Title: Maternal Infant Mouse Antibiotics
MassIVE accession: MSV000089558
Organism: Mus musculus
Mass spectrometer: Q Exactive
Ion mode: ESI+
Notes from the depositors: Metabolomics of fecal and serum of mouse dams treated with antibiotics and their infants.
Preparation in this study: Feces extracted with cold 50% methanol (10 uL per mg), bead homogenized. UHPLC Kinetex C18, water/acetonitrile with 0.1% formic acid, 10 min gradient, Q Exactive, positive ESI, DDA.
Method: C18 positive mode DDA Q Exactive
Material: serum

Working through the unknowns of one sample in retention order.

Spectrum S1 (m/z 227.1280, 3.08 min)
s (over 30%):
81.0701 [C6H9+ (C6H10O4 lost)] / 90.9767 / 95.0857 [C7H11+ (C5H8O4 lost)] / 113.0597 [C6H9O2+ (C6H10O2 lost)] / 123.0806 [C8H11O+ (C4H8O3 lost)] / 151.0756 [C9H11O2+ (C3H8O2 lost)] / 227.1278 [precursor]
m (5 to 30%):
67.0546 [C5H7+ (C7H12O4 lost)] / 69.0702 [C5H9+ (C7H10O4 lost)] / 71.0495 [C4H7O+ (C8H12O3 lost)] / 72.0811 / 79.0545 [C6H7+ (C6H12O4 lost)] / 95.0492 [C6H7O+ (C6H12O3 lost)] / 97.0649 [C6H9O+ (C6H10O3 lost)] / 105.0700 [C8H9+ (C4H10O4 lost)] / 109.0649 [C7H9O+ (C5H10O3 lost)] / 111.0441 [C6H7O2+ (C6H12O2 lost)] / 121.1012 [C9H13+ (C3H6O4 lost)] / 123.0440 [C7H7O2+ (C5H12O2 lost)] / 124.0839 / 125.0962 [C8H13O+ (C4H6O3 lost)] / 133.0649 [C9H9O+ (C3H10O3 lost)] / 141.0547 [C7H9O3+ (C5H10O lost)] / 141.0911 [C8H13O2+ (C4H6O2 lost)] / 149.0599 [C9H9O2+ (C3H10O2 lost)] / 149.0964 [C10H13O+ (C2H6O3 lost)] / 163.1117 [C11H15O+ (CH2O2 + H2O lost)] / 163.9403 / 163.9652 / 169.0863 [C9H13O3+ (C3H6O lost)] / 181.1224 [C11H17O2+ (CH2O2 lost)] / 183.1492 / 184.0994 / 191.1068 [C12H15O2+ (2 H2O lost)] / 193.1223 / 209.1172 [C12H17O3+ (H2O lost)]
What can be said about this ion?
Likely formula C12H18O4 ([M+H]+, ion C12H19O4+).
Ranked candidates for C12H18O4 [M+H]+: bis(prop-2-enyl) hexanedioate, C=CCOC(=O)CCCCC(=O)OCC=C: 0.10 | something else: 0.90

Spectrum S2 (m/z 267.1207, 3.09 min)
s (over 30%):
267.1205 [precursor]
m (5 to 30%):
58.0656 / 59.0496 [C3H7O+] / 87.0441 [C4H7O2+ (C8H13NaO3 lost)] / 89.0599 [C4H9O2+ (C8H11NaO3 lost)] / 105.0337 [C7H5O+ (C5H15NaO4 lost)] / 147.0803 [C10H11O+ (C2H9NaO4 lost)] / 163.0754 [C10H11O2+ (C2H9NaO3 lost)] / 220.1813 / 231.1381 / 248.1761
w (up to 5%):
59.9569 / 64.0346 / 69.0704 [C5H9+ (C7H11NaO5 lost)] / 73.0288 [C3H5O2+ (C9H15NaO3 lost)] / 93.0699 [C7H9+ (C5H11NaO5 lost)] / 98.9464 / 107.0854 [C8H11+ (C4H9NaO5 lost)] / 109.0649 [C7H9O+ (C5H11NaO4 lost)] / 119.0856 [C9H11+ (C3H9NaO5 lost)] / 133.0860 [C6H13O3+ (C6H7NaO2 lost)] / 138.8849 / 153.0909 [C9H13O2+ (C3H7NaO3 lost)] / 154.1231 / 165.0912 [C10H13O2+ (C2H7NaO3 lost)] / 183.1014 [C10H15O3+ (C2H5NaO2 lost)] / 233.1178 / 249.1486 / 251.1279
Which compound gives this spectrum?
Ion formula probably C12H20NaO5+. This ion alone may not settle the call.

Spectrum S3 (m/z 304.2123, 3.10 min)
s (over 30%):
90.9767 / 119.0857 [C9H11+ (C6H19NO5 lost)] / 137.0963 [C9H13O+ (C6H17NO4 lost)] / 165.0913 [C10H13O2+ (C5H17NO3 lost)] / 173.0809 [C8H13O4+ (C7H17NO lost)] / 183.1019 / 201.1122 [C10H17O4+ (C5H13NO lost)] / 269.1748 [C15H25O4+ (H2O + NH3 lost)]
m (5 to 30%):
58.0656 / 69.0703 [C5H9+] / 81.0700 [C6H9+] / 91.0542 [C7H7+] / 95.0495 [C6H7O+] / 95.0855 [C7H11+] / 97.0649 [C6H9O+] / 99.0441 [C5H7O2+] / 101.0599 [C5H9O2+] / 109.1011 [C8H13+ (C7H17NO5 lost)] / 111.1169 [C8H15+ (C7H15NO5 lost)] / 123.0806 [C8H11O+ (C7H19NO4 lost)] / 137.0598 [C8H9O2+ (C7H21NO3 lost)] / 139.0754 [C8H11O2+ (C7H19NO3 lost)] / 141.0909 [C8H13O2+ (C7H17NO3 lost)] / 147.0805 [C10H11O+ (C5H19NO4 lost)] / 151.0754 [C9H11O2+ (C6H19NO3 lost)] / 155.0705 [C8H11O3+ (C7H19NO2 lost)] / 155.1068 [C9H15O2+ (C6H15NO3 lost)] / 166.0940 / 169.0862 / 187.0966 [C9H15O4+ (C6H15NO lost)] / 193.1220 [C12H17O2+ (C3H13NO3 lost)] / 241.1436 [C13H21O4+ (C2H9NO lost)] / 259.1548 [C13H23O5+ (C2H7N lost)] / 271.1542 / 287.1505 / 304.2124 [precursor]
Annotation?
Ion formula probably C15H30NO5+. This ion alone may not settle the call.

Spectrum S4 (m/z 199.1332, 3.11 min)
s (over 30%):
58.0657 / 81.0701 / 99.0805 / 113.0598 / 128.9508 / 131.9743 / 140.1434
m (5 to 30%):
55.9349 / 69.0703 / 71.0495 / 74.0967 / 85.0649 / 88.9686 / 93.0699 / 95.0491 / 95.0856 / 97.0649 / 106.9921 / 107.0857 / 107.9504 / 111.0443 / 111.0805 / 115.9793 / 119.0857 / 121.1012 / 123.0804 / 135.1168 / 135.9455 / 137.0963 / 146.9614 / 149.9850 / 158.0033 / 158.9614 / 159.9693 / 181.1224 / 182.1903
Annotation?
Composition C11H19O3+; not identified further. This scan alone may not settle the call.

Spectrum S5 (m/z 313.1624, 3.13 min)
s (over 30%):
149.0599 [C9H9O2+ (C5H17NaO4 lost)] / 313.1624 [precursor]
m (5 to 30%):
105.0336 [C7H5O+]
w (up to 5%):
58.0656
Which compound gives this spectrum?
Likely formula C14H26O6 ([M+Na]+, ion C14H26NaO6+). This ion alone may not settle the call.

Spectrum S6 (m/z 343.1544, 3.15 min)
s (over 30%):
105.0336 [C7H5O+] / 163.0755 [C10H11O2+ (C10H12O3 lost)]
m (5 to 30%):
164.0787
w (up to 5%):
89.0598 / 106.0369 / 233.0108
Identity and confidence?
Tentatively Di(propylene glycol) dibenzoate, CC(COCC(C)OC(=O)c1ccccc1)OC(=O)c1ccccc1 (C20H22O5, [M+H]+).
Ranked candidates for C20H22O5 [M+H]+: Di(propylene glycol) dibenzoate, CC(COCC(C)OC(=O)c1ccccc1)OC(=O)c1ccccc1: 0.61 | 2-(2-benzoyloxypropoxy)propyl benzoate, CC(COC(=O)c1ccccc1)OCC(C)OC(=O)c1ccccc1: 0.11 | 3-(3-benzoyloxypropoxy)propyl benzoate, O=C(OCCCOCCCOC(=O)c1ccccc1)c1ccccc1: 0.10 | 2-(1-benzoyloxypropan-2-yloxy)propyl benzoate, CC(COC(=O)c1ccccc1)OC(C)COC(=O)c1ccccc1: 0.09 | something else: 0.09

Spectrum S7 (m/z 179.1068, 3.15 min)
s (over 30%):
91.0544 [C7H7+ (C4H8O2 lost)] / 105.0338 [C7H5O+ (C4H10O lost)] / 111.9684 / 119.0490 [C8H7O+ (C3H8O lost)] / 119.0857 [C9H11+ (C2H4O2 lost)] / 121.0649 [C8H9O+ (C3H6O lost)] / 133.1013 [C10H13+ (CH2O2 lost)] / 137.0963 [C9H13O+ (C2H2O lost)] / 139.9634 / 161.0962 [C11H13O+ (H2O lost)] / 179.1068 [precursor]
m (5 to 30%):
58.0656 / 59.0496 [C3H7O+ (C8H8O lost)] / 69.0450 / 70.9422 / 73.0287 [C3H5O2+ (C8H10 lost)] / 81.0701 [C6H9+ (C5H6O2 lost)] / 85.0398 / 89.0599 / 91.8927 / 93.0699 [C7H9+ (C4H6O2 lost)] / 105.0701 [C8H9+ (C3H6O2 lost)] / 109.1014 [C8H13+ (C3H2O2 lost)] / 123.0804 [C8H11O+ (C3H4O lost)] / 128.0623 / 133.0646 [C9H9O+ (C2H6O lost)] / 135.1169 [C10H15+ (CO2 lost)] / 137.9646 / 143.0858 [C11H11+ (2 H2O lost)] / 151.1121 [C10H15O+ (CO lost)] / 155.9751 / 157.9740 / 161.1472 / 162.0996 / 163.1123 / 163.1329
Annotation?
Likely formula C11H14O2 ([M+H]+, ion C11H15O2+).

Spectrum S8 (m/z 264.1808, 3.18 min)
s (over 30%):
125.0962 [C8H13O+ (C4H13NO4 lost)] / 229.1436 [C12H21O4+ (H2O + NH3 lost)]
m (5 to 30%):
83.0857 [C6H11+ (C6H15NO5 lost)] / 97.1013 [C7H13+ (C5H13NO5 lost)] / 107.0856 [C8H11+ (C4H15NO5 lost)] / 143.0704 [C7H11O3+ (C5H15NO2 lost)] / 171.1017 [C9H15O3+ (C3H11NO2 lost)] / 189.1122 [C9H17O4+ (C3H9NO lost)] / 230.1470
w (up to 5%):
55.0548 [C4H7+] / 69.0702 [C5H9+ (C7H17NO5 lost)] / 125.0598 [C7H9O2+ (C5H17NO3 lost)] / 135.0806 / 153.0911
Best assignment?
[M+NH4]+ of C12H22O5; a weak lead is 9-(3-hydroxypropoxy)-9-oxononanoic acid, O=C(O)CCCCCCCC(=O)OCCCO or something close to it.
Ranked candidates for C12H22O5 [M+NH4]+: 9-(3-hydroxypropoxy)-9-oxononanoic acid, O=C(O)CCCCCCCC(=O)OCCCO: 0.31 | 9-(2-hydroxypropoxy)-9-oxononanoic acid, CC(O)COC(=O)CCCCCCCC(=O)O: 0.19 | something else: 0.50

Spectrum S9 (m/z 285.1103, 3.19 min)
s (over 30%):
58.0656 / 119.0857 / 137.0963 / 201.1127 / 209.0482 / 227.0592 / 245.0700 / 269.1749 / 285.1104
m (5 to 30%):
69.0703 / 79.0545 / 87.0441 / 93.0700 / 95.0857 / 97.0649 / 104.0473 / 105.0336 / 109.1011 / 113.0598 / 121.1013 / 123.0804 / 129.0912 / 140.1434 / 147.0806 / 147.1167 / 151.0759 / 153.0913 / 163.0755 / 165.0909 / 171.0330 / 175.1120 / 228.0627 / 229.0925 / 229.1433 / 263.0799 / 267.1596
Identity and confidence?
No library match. No confident formula. Low-mass fragments fit 153.0913 C9H13O2+, 151.0759 C9H11O2+, 147.1167 C11H15+, 140.1434 C9H18N+, 137.0963 C9H13O+, 129.0912 C7H13O2+, 123.0804 C8H11O+, 121.1013 C9H13+, 119.0857 C9H11+, 113.0598 C6H9O2+, 109.1011 C8H13+, 97.0649 C6H9O+, 95.0857 C7H11+, 93.0700 C7H9+, 87.0441 C4H7O2+, 79.0545 C6H7+, 69.0703 C5H9+, 58.0656 C3H8N+.

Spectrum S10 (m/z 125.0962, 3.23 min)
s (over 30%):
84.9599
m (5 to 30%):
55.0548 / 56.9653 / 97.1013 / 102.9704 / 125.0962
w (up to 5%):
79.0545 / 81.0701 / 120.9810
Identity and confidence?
Ion formula probably C8H13O+. Possibly formed in the source. Some main peaks are unassigned, so the spectrum may be mixed.

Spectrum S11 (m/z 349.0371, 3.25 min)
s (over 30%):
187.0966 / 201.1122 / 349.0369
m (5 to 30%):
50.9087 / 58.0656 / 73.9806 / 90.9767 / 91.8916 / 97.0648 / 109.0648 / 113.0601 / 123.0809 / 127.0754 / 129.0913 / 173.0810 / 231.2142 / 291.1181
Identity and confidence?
Composition C12H14KN4O4S+; not identified further. This ion alone may not settle the call.

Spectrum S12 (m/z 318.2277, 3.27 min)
s (over 30%):
58.0657 / 123.0807 [C8H11O+ (C8H21NO4 lost)] / 151.0754 [C9H11O2+ (C7H21NO3 lost)] / 169.0862 [C9H13O3+ (C7H19NO2 lost)] / 187.0966 [C9H15O4+ (C7H17NO lost)] / 255.1591 [C14H23O4+ (C2H9NO lost)] / 273.1700 [C14H25O5+ (C2H7N lost)]
m (5 to 30%):
59.0497 [C3H7O+] / 74.0969 / 88.0758 / 91.0543 [C7H7+] / 91.8904 / 95.0856 [C7H11+] / 97.0649 [C6H9O+] / 99.0442 [C5H7O2+] / 99.0806 [C6H11O+] / 101.0599 [C5H9O2+] / 113.0598 [C6H9O2+] / 115.0755 [C6H11O2+] / 117.0701 [C9H9+] / 133.1012 [C10H13+ (C6H19NO5 lost)] / 135.0807 [C9H11O+ (C7H21NO4 lost)] / 137.0965 [C9H13O+ (C7H19NO4 lost)] / 140.1435 / 141.0913 [C8H13O2+ (C8H19NO3 lost)] / 151.1120 [C10H15O+ (C6H17NO4 lost)] / 155.1068 [C9H15O2+ (C7H17NO3 lost)] / 170.1179 [C9H16NO2+ (C7H16O3 lost)] / 179.1069 / 183.1013 / 215.1284 [C11H19O4+ (C5H13NO lost)] / 245.1598 / 256.1631 / 256.1911 [C14H26NO3+ (C2H6O2 lost)] / 283.1907 [C16H27O4+ (H2O + NH3 lost)] / 318.2274 [precursor]
Annotation?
Ion formula probably C16H32NO5+.

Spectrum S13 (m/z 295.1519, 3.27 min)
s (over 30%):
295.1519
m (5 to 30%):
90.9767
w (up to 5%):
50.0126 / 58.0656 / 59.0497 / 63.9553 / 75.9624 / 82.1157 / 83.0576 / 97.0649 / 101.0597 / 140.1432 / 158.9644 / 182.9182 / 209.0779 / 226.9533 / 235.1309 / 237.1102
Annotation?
Composition C14H24NaO5+; not identified further. This ion alone may not settle the call.

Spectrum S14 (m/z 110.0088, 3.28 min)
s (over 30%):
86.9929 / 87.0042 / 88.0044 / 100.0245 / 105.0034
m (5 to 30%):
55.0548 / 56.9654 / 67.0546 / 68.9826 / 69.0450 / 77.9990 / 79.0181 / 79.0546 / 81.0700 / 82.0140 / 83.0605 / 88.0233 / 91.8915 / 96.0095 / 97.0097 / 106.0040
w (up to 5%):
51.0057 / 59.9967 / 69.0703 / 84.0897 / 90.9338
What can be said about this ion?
Probably not a sample metabolite as such: magnesium adduct ion, MgC3H4NO2+. This scan alone may not settle the call.

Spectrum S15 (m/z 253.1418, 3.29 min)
s (over 30%):
253.1414 [precursor]
m (5 to 30%):
115.0757 [C6H11O2+ (C6H11NaO2 lost)] / 123.0806 [C8H11O+ (C4H11NaO3 lost)] / 151.0758 [C9H11O2+ (C3H11NaO2 lost)] / 197.1171 [C11H17O3+ (CH5NaO lost)] / 235.1335 / 237.1487
w (up to 5%):
58.0657 / 69.0702 [C5H9+ (C7H13NaO4 lost)] / 72.0981 / 73.1077 / 81.0701 [C6H9+ (C6H13NaO4 lost)] / 94.9508 / 95.0855 [C7H11+ (C5H11NaO4 lost)] / 97.0648 [C6H9O+ (C6H13NaO3 lost)] / 105.0335 [C7H5O+ (C5H17NaO3 lost)] / 109.0648 [C7H9O+ (C5H13NaO3 lost)] / 110.1520 / 111.0443 [C6H7O2+ (C6H15NaO2 lost)] / 121.1018 [C9H13+ (C3H9NaO4 lost)] / 123.0415 [C5H8NaO2+ (C7H14O2 lost)] / 131.0853 [C10H11+ (C2H11NaO4 lost)] / 141.0912 [C8H13O2+ (C4H9NaO2 lost)] / 151.1119 [C10H15O+ (C2H7NaO3 lost)] / 161.0965 [C11H13O+ (CH9NaO3 lost)] / 163.0756 / 179.1067 [C11H15O2+ (CH7NaO2 lost)] / 189.1279 / 195.1013 / 219.1019 / 239.7626
Which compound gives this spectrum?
Ion formula probably C12H22NaO4+. This spectrum alone may not be enough to confirm it.
